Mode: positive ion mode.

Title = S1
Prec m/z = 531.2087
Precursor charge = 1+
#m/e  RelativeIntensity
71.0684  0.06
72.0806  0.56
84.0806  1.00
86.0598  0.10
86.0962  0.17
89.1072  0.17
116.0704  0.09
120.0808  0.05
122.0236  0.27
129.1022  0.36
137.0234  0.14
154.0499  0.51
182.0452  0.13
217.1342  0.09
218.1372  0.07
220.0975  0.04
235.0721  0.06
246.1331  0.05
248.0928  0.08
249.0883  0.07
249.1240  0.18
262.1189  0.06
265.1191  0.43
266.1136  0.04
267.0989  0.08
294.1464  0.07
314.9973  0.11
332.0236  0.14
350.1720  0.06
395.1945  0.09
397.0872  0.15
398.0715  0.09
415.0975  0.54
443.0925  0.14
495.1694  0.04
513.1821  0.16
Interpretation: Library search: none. No formula scored well. Small ions: 154.0499 C7H8NO3+, 129.1022 C6H13N2O+, 116.0704 C5H10NO2+, 89.1072 C4H13N2+, 86.0962 C5H12N+, 86.0598 C4H8NO+, 84.0806 C5H10N+, 72.0806 C4H10N+. Elutes at 257 s.

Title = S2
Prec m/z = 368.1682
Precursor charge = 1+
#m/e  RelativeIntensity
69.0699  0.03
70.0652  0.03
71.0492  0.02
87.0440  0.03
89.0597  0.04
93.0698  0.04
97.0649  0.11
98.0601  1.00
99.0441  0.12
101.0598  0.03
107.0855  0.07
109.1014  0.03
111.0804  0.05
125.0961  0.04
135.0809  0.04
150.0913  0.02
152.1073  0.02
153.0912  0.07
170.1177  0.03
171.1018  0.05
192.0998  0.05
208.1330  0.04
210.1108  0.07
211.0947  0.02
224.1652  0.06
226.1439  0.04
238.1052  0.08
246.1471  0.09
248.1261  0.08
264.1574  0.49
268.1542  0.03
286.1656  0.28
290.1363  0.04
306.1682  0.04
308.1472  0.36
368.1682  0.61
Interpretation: Tentative composition C16H27NNaO7+. Estimated probability 0.56. Elutes at 255 s.
Peak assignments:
  97.0649 C6H9O+
  98.0601 C5H8NO+
  99.0441 C5H7O2+
  107.0855 C8H11+
  111.0804 C7H11O+
  125.0961 C8H13O+
  153.0912 C9H13O2+
  171.1018 C9H15O3+
  192.0998 C9H15NNaO2+
  208.1330 C12H18NO2+
  210.1108 C9H17NNaO3+
  224.1652 C13H22NO2+
  226.1439 C12H20NO3+
  238.1052 C10H17NNaO4+
  246.1471 C13H21NNaO2+
  248.1261 C12H19NNaO3+
  264.1574 C13H23NNaO3+
  286.1656 C14H24NO5+ (loss of C2H3NaO2)
  306.1682 C15H25NNaO4+ (loss of CH2O3)
  308.1472 C14H23NNaO5+ (loss of C2H4O2)
  368.1682 C16H27NNaO7+ precursor

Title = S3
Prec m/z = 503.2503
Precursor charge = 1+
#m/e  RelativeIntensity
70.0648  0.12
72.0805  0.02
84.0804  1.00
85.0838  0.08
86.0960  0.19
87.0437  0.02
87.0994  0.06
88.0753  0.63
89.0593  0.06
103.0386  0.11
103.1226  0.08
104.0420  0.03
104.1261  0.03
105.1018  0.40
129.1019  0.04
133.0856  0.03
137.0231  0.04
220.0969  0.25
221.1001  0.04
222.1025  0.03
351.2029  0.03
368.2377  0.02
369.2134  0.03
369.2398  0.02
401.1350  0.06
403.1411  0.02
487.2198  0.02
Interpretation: Likely formula C25H34N4O7 ([M+H]+, ion C25H35N4O7+). A better scan would help confirm this. Estimated probability 0.90. Elutes at 255 s.
Peak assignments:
  70.0648 C4H8N+
  84.0804 C5H10N+
  86.0960 C5H12N+
  88.0753 C4H10NO+
  103.0386 C4H7O3+
  103.1226 C5H15N2+
  105.1018 C4H13N2O+
  137.0231 C7H5O3+
  220.0969 C12H14NO3+
  401.1350 C20H21N2O7+
Chance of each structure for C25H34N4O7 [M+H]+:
  NCCCCCNC(=O)C(CCCCNC(=O)c1cccc(O)c1O)NC(=O)c1cccc(O)c1O (in silico): 10%
  CNCCCCNC(=O)C(CCCCNC(=O)c1cccc(O)c1O)NC(=O)c1cccc(O)c1O (in silico): 6%
  other: 84%

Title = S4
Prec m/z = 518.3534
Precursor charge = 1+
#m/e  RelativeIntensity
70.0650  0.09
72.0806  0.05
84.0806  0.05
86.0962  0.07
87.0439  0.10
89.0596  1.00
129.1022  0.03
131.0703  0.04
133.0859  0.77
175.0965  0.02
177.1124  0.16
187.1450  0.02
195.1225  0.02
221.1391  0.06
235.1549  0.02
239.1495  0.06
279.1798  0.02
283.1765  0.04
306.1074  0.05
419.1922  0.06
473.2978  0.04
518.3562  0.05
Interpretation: Likely formula C23H48O11 ([M+NH4]+, ion C23H52NO11+). Likely class: Organooxygen compounds. A better scan would help confirm this. Estimated probability 0.90. Elutes at 252 s.
Peak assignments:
  87.0439 C4H7O2+
  89.0596 C4H9O2+
  177.1124 C8H17O4+
  221.1391 C10H21O5+
  239.1495 C10H23O6+
  518.3562 C23H52NO11+ precursor

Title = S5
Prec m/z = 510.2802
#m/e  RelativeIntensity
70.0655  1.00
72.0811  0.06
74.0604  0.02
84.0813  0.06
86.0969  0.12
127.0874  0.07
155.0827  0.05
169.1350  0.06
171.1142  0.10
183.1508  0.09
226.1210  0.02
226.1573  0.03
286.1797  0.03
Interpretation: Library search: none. No formula scored well. Small ions: 72.0811 C4H10N+, 70.0655 C4H8N+. Elutes at 252 s.

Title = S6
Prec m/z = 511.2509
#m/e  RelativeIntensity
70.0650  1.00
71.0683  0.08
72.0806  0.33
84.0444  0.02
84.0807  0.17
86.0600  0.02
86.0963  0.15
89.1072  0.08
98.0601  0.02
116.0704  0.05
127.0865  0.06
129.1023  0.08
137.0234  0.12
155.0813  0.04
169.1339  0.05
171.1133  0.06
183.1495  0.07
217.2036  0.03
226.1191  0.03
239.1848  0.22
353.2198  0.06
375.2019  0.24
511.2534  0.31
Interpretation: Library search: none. Tentative formulas, best first: C21H39N2O12+ 0.18. Small ions: 129.1023 C6H13N2O+, 127.0865 C6H11N2O+, 89.1072 C4H13N2+, 86.0963 C5H12N+, 84.0807 C5H10N+, 72.0806 C4H10N+, 70.0650 C4H8N+. Elutes at 252 s.

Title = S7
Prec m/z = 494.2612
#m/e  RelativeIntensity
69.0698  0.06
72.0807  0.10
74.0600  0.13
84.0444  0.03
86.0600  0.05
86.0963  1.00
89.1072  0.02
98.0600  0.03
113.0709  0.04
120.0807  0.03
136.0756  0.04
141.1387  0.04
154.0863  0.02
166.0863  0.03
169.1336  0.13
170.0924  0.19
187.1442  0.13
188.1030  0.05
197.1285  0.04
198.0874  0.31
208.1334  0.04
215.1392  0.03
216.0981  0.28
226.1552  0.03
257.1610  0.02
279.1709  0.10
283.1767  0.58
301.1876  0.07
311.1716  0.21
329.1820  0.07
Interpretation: Tentative composition C23H36N5O7+. Another ion of the same compound would help confirm this. Estimated probability 0.82. Elutes at 253 s.
Peak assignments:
  69.0698 C5H9+
  72.0807 C4H10N+
  74.0600 C3H8NO+
  86.0600 C4H8NO+
  86.0963 C5H12N+
  141.1387 C8H17N2+
  169.1336 C9H17N2O+
  170.0924 C7H12N3O2+
  187.1442 C9H19N2O2+
  188.1030 C7H14N3O3+
  197.1285 C10H17N2O2+
  198.0874 C8H12N3O3+
  216.0981 C8H14N3O4+
  279.1709 C15H23N2O3+
  283.1767 C13H23N4O3+
  301.1876 C13H25N4O4+
  311.1716 C14H23N4O4+
  329.1820 C14H25N4O5+

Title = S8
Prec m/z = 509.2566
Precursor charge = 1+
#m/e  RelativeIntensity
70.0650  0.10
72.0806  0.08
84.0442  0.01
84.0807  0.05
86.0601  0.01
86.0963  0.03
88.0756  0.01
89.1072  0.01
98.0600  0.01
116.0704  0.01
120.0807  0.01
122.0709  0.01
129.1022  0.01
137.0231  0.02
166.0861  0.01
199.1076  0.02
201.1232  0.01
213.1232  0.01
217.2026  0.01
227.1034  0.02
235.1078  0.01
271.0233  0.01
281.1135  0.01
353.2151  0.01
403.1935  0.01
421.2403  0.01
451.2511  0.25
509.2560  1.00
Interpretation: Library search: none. Tentative formulas, best first: C19H37N6O10+ 0.21. Small ions: 120.0807 C8H10N+, 116.0704 C5H10NO2+, 89.1072 C4H13N2+, 86.0963 C5H12N+, 84.0807 C5H10N+, 72.0806 C4H10N+, 70.0650 C4H8N+. Elutes at 256 s.

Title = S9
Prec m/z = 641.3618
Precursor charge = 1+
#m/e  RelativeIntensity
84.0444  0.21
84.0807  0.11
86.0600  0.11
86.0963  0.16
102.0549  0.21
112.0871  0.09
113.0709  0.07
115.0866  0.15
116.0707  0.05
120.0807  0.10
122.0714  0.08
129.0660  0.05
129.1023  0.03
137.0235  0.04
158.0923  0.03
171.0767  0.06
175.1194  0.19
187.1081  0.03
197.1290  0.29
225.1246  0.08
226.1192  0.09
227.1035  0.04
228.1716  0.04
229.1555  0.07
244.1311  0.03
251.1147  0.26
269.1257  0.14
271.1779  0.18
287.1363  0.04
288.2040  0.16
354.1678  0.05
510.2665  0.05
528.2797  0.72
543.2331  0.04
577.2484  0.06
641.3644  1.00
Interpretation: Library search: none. No formula scored well. Small ions: 171.0767 C7H11N2O3+, 129.0660 C5H9N2O2+, 122.0714 C6H8N3+, 120.0807 C8H10N+, 116.0707 C5H10NO2+, 115.0866 C5H11N2O+, 113.0709 C5H9N2O+, 112.0871 C5H10N3+, 102.0549 C4H8NO2+, 86.0963 C5H12N+, 86.0600 C4H8NO+, 84.0807 C5H10N+, 84.0444 C4H6NO+. Elutes at 255 s.

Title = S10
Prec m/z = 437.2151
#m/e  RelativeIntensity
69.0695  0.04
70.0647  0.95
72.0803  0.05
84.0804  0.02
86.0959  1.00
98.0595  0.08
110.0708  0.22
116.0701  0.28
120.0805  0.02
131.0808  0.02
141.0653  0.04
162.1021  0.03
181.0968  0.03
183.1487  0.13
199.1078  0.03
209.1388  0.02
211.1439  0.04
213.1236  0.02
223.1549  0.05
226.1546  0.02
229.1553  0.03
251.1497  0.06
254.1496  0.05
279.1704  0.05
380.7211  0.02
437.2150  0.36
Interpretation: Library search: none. Tentative formulas, best first: C19H29N6O6+ 0.09. Small ions: 116.0701 C5H10NO2+, 110.0708 C5H8N3+, 98.0595 C5H8NO+, 86.0959 C5H12N+, 70.0647 C4H8N+. Elutes at 256 s.

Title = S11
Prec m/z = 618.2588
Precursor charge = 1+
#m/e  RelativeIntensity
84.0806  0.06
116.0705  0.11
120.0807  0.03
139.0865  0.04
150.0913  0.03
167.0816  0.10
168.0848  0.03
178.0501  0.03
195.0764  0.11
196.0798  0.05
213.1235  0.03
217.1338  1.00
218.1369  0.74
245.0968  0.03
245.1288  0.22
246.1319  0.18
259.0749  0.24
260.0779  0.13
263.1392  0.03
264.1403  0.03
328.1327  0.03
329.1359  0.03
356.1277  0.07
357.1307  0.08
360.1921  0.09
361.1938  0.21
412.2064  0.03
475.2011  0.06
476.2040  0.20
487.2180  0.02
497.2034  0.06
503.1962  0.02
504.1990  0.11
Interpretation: Likely formula C29H39N5O8S ([M+H]+, ion C29H40N5O8S+). Likely class: Polypeptides. A better scan would help confirm this. Estimated probability 0.90. Elutes at 257 s.
Peak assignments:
  84.0806 C5H10N+
  116.0705 C5H10NO2+
  139.0865 C7H11N2O+
  167.0816 C8H11N2O2+
  195.0764 C9H11N2O3+
  217.1338 C13H17N2O+
  245.1288 C14H17N2O2+
  260.0779 C11H10N5O3+
  356.1277 C15H22N3O5S+
  360.1921 C19H26N3O4+
  475.2011 C23H31N4O5S+
  476.2040 C26H28N4O5+•
  497.2034 C25H29N4O7+
  504.1990 C27H28N4O6+•
Chance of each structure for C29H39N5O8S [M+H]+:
  CS(=O)CCC(NC(=O)C1CCC(=O)N1)C(=O)N1CCCC1C(=O)NC(Cc1ccccc1)C(=O)N1CCCC1C(=O)O (in silico): 10%
  other: 90%

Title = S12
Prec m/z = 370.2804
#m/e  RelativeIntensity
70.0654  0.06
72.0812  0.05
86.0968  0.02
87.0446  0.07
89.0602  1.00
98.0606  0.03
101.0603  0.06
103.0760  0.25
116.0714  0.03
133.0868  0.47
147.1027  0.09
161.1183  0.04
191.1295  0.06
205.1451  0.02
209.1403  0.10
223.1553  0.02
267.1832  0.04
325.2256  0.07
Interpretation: Likely formula C17H36O7 ([M+NH4]+, ion C17H40NO7+). Estimated probability 0.77. Elutes at 255 s.
Peak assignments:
  87.0446 C4H7O2+
  89.0602 C4H9O2+
  101.0603 C5H9O2+
  103.0760 C5H11O2+

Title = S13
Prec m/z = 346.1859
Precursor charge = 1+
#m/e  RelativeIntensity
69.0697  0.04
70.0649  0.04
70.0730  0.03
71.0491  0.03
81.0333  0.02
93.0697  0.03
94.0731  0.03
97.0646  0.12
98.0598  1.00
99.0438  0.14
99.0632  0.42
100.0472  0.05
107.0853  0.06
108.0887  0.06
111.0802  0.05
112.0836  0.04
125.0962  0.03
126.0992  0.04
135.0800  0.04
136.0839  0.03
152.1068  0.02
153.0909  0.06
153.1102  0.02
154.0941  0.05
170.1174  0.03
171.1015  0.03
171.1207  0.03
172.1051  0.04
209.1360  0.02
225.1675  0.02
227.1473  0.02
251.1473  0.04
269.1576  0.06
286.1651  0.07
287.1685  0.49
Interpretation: Likely formula C16H27NO7 ([M+H]+, ion C16H28NO7+). A better scan would help confirm this. Estimated probability 0.77. Elutes at 255 s.
Peak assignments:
  69.0697 C5H9+
  97.0646 C6H9O+
  98.0598 C5H8NO+
  99.0438 C5H7O2+
  107.0853 C8H11+
  111.0802 C7H11O+
  153.0909 C9H13O2+
  286.1651 C14H24NO5+ (loss of C2H4O2)

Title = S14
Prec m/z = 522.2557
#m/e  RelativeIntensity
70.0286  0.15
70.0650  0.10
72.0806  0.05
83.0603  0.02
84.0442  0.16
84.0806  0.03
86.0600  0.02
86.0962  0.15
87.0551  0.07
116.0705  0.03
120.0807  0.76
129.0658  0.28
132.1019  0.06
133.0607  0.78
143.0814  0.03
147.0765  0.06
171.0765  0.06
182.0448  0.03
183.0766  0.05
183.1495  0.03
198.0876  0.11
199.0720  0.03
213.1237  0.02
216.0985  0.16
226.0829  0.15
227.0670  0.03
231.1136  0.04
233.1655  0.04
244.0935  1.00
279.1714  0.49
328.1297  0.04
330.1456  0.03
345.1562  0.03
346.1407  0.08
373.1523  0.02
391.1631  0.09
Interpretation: Tentative composition C24H36N5O8+. Another ion of the same compound would help confirm this. Estimated probability 0.80. Elutes at 256 s.
Peak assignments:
  70.0286 C3H4NO+
  70.0650 C4H8N+
  72.0806 C4H10N+
  84.0442 C4H6NO+
  86.0962 C5H12N+
  87.0551 C3H7N2O+
  120.0807 C8H10N+
  129.0658 C5H9N2O2+
  132.1019 C6H14NO2+
  133.0607 C4H9N2O3+
  147.0765 C5H11N2O3+
  171.0765 C7H11N2O3+
  183.0766 C8H11N2O3+
  198.0876 C8H12N3O3+
  216.0985 C8H14N3O4+
  226.0829 C9H12N3O4+
  244.0935 C9H14N3O5+
  328.1297 C17H18N3O4+

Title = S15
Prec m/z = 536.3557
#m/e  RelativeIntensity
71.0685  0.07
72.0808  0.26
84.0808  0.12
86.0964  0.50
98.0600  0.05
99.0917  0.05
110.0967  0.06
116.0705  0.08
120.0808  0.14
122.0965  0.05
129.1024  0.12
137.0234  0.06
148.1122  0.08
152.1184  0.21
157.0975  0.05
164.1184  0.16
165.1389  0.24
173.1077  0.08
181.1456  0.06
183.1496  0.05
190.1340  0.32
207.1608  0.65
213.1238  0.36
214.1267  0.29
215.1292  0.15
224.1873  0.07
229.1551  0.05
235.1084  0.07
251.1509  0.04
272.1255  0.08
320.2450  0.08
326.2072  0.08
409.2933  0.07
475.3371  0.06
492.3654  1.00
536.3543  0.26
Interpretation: Tentative composition C23H52NO12+. The selected precursor is its M+2 isotope peak. Elutes at 256 s.

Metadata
Organism or sample type: Burkholderia
Instrument: Orbitrap ID-X
Sample metadata: extract: XAD resin; medium: M9; method: Orbitrap ID-X LC-MS/MS
Data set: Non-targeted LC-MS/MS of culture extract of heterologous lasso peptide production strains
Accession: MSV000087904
